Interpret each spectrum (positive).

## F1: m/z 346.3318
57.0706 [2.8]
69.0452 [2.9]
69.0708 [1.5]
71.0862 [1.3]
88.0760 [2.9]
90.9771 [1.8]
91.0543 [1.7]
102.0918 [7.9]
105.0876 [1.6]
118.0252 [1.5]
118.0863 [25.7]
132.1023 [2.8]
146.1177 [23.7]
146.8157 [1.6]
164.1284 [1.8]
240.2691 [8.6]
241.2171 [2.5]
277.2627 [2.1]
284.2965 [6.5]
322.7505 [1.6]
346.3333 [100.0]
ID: Likely formula C20H43NO3 ([M+H]+, ion C20H44NO3+). Observed at 2.4 min.
Chance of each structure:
  tris(2-hydroxyethyl)-tetradecylazanium, CCCCCCCCCCCCCC[N+](CCO)(CCO)CCO as [M]+: 0.06
  CC(C)CCCCCCCCCCOCCCN(CCO)CCO as [M+H]+: 0.04
  2-[2-(2-hydroxyethoxy)ethyl-tetradecylamino]ethanol, CCCCCCCCCCCCCCN(CCO)CCOCCO as [M+H]+: 0.04
  other: 0.86
Fragment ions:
  57.0706 C4H9+
  69.0708 C5H9+
  71.0862 C5H11+
  88.0760 C4H10NO+
  91.0543 C7H7+
  102.0918 C5H12NO+
  118.0863 C5H12NO2+
  132.1023 C6H14NO2+
  146.1177 C7H16NO2+
  164.1284 C7H18NO3+
  240.2691 C16H34N+
  346.3333 precursor

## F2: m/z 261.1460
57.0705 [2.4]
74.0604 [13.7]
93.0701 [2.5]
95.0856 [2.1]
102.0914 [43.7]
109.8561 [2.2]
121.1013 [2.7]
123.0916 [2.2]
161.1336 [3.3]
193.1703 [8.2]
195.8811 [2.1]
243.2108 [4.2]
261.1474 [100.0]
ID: By mass alone: 123.0916 C7H11N2+, 121.1013 C9H13+, 102.0914 C5H12NO+, 93.0701 C7H9+, 74.0604 C3H8NO+, 57.0705 C4H9+. Tentative formulas, best first: C12H17N6O+ 0.50. Observed at 2.4 min.

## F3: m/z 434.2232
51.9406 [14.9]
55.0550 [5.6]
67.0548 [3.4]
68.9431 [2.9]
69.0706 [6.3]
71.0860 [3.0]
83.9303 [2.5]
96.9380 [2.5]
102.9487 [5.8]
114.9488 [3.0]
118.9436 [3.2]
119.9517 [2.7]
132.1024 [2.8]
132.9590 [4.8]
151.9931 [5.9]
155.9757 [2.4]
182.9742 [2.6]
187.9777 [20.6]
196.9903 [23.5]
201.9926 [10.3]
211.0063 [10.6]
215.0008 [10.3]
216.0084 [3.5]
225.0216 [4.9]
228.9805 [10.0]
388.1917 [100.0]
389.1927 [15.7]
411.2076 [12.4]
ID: By mass alone: 69.0706 C5H9+, 55.0550 C4H7+. Observed at 2.4 min.

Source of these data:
Acquired on: Q Exactive
Study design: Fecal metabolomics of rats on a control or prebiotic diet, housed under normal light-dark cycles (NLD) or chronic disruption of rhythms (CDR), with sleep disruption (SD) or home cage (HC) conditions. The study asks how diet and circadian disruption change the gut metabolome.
Run type: blank
Title: ONR Primary - Rat - fecal
Keywords: ONR, Stool, metabolomics, sleep, GNPS
